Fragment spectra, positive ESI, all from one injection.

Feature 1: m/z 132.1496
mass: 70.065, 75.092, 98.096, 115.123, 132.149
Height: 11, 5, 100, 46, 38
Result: [M+H]+ of C6H17N3: Bis(3-aminopropyl)amine, NCCCNCCCN. Much of the strong signal is not assigned to this ion. RT = 8.4 min

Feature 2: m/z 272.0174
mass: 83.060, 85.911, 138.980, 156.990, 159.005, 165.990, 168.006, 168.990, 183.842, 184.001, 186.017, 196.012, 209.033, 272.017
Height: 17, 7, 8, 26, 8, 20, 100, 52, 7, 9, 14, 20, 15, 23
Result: Neutral losses: C3H2O3 to 186.017. Candidate ion formulas, none certain: C7H15NO4PS2+ 0.12. RT = 6.7 min

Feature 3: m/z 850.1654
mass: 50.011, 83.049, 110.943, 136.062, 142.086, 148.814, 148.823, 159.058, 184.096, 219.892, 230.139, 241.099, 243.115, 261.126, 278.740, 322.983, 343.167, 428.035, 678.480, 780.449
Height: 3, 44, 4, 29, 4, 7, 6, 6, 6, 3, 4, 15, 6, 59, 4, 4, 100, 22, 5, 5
annotation: -, C5H7O+, -, C5H6N5+, -, -, -, -, -, -, -, -, -, -, -, -, -, -, -, -
Result: C26H43N7O17P3S+; most likely C26H42N7O17P3S as [M+H]+. No structure assigned. Likely class: Fatty Acyls. RT = 6.3 min.
Structure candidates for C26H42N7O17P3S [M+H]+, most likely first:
  3-methylcrotonyl-coa, CC(C)=CC(=O)SCCNC(=O)CCNC(=O)C(O)C(C)(C)COP(=O)(O)OP(=O)(O)OCC1OC(n2cnc3c(N)ncnc32)C(O)C1OP(=O)(O)O 30%
  methylcrotonyl-CoA, CC=C(C)C(=O)SCCNC(=O)CCNC(=O)C(O)C(C)(C)COP(=O)(O)OP(=O)(O)OCC1OC(n2cnc3c(N)ncnc32)C(O)C1OP(=O)(O)O 14%
  pentenoyl-CoA, CCC=CC(=O)SCCNC(=O)CCNC(=O)C(O)C(C)(C)COP(=O)(O)OP(=O)(O)OCC1OC(n2cnc3c(N)ncnc32)C(O)C1OP(=O)(O)O 4%
  none of these 52%

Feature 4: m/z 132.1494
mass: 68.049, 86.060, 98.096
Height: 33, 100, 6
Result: Ion formula C6H18N3+; adduct and structure open. Much of the strong signal is not assigned to this ion. RT = 5.4 min

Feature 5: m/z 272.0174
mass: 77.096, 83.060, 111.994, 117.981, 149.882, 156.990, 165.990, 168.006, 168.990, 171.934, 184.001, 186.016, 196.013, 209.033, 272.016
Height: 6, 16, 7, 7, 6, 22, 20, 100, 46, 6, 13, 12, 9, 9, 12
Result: Neutral losses: C3H2O3 to 186.016. Candidate ion formulas, none certain: C7H15NO4PS2+ 0.15. RT = 7.8 min

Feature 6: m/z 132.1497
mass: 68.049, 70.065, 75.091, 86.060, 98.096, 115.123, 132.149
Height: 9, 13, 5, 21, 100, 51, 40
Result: Likely Bis(3-aminopropyl)amine, NCCCNCCCN (C6H17N3, [M+H]+). Much of the strong signal is not assigned to this ion. RT = 6.1 min

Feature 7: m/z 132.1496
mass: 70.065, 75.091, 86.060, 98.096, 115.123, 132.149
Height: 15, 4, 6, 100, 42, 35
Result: [M+H]+ of C6H17N3: Bis(3-aminopropyl)amine, NCCCNCCCN. Much of the strong signal is not assigned to this ion. RT = 6.9 min

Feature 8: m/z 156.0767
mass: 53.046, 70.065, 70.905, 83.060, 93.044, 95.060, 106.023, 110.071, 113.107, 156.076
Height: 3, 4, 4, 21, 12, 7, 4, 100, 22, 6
annotation: -, C4H8N+, -, C4H7N2+ (*Cc1c[nH]cn1), C5H5N2+, C5H7N2+, -, C5H8N3+ histidine immonium, -, C6H10N3O2+ precursor
Result: Likely histidine, NC(Cc1c[nH]cn1)C(=O)O (C6H9N3O2, [M+H]+). Likely class: Carboxylic acids and derivatives. RT = 9.0 min.
Structure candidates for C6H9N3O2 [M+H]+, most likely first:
  histidine, NC(Cc1c[nH]cn1)C(=O)O 86%
  none of these 14%

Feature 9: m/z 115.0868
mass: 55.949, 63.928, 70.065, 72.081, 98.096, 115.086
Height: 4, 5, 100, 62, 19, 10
annotation: -, -, C4H8N+, C4H10N+, -, C5H11N2O+ precursor
Result: C5H11N2O+; most likely C5H10N2O as [M+H]+. No structure assigned. RT = 8.7 min.
Structure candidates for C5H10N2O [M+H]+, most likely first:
  1,3-diazepan-2-one, O=C1NCCCCN1 26%
  prolinamide, NC(=O)C1CCCN1 4%
  none of these 70%

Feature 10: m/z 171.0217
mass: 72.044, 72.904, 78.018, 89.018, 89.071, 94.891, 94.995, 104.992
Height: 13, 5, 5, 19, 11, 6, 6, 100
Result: By mass alone: 72.044 C3H6NO+. RT = 6.2 min

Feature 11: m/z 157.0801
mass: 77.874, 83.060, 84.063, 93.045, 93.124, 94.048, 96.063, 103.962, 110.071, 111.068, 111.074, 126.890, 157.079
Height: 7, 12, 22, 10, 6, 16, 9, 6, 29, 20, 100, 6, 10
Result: Ion formula C6H10N3O2+; adduct and structure open. What was isolated is the M+1 isotope of that ion. RT = 6.7 min

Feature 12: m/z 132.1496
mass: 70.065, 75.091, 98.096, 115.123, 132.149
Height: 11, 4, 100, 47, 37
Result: [M+H]+ of C6H17N3: Bis(3-aminopropyl)amine, NCCCNCCCN. Much of the strong signal is not assigned to this ion. RT = 10.1 min

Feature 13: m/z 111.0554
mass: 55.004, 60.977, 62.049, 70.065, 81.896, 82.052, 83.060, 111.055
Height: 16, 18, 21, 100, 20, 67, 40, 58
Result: Ion formula C5H7N2O+; adduct and structure open. RT = 10.2 min

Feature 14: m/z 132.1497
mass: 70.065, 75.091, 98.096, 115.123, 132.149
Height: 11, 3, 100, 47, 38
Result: [M+H]+ of C6H17N3: Bis(3-aminopropyl)amine, NCCCNCCCN. Much of the strong signal is not assigned to this ion. RT = 9.6 min

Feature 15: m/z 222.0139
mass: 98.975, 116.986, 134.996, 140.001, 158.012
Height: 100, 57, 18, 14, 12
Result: Reads as calcium adduct ion (CaC8H10N2OS+). RT = 6.2 min

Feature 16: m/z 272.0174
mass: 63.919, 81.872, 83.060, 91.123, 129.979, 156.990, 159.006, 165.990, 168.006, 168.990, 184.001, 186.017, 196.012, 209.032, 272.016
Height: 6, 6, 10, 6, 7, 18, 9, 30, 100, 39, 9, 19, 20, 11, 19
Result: Neutral losses: C3H2O3 to 186.017. Candidate ion formulas, none certain: C7H15NO4PS2+ 0.12. RT = 7.2 min

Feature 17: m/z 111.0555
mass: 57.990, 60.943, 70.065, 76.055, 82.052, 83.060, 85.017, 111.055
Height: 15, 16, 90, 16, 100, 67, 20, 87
annotation: -, -, -, -, -, C4H7N2+, -, C5H7N2O+ precursor
Result: [M+H]+ of C5H6N2O; best candidate, uncertain: Imidazole-4-acetaldehyde, O=CCc1c[nH]cn1. A better scan would help confirm this. RT = 9.6 min.
Structure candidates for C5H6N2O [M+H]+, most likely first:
  Imidazole-4-acetaldehyde, O=CCc1c[nH]cn1 63%
  none of these 37%

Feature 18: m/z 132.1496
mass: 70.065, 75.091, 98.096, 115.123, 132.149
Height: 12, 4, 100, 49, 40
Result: [M+H]+ of C6H17N3: Bis(3-aminopropyl)amine, NCCCNCCCN. RT = 7.9 min

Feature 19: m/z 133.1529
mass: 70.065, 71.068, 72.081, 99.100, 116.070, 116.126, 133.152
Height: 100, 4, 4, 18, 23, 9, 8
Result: Likely Bis(3-aminopropyl)amine, NCCCNCCCN (C6H17N3, [M+H]+). What was isolated is the M+1 isotope of that ion. RT = 9.2 min

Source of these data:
MS platform: Thermo Fusion
Material: metabolite standards
Method: positive ion mode
Run type: standard
Dataset: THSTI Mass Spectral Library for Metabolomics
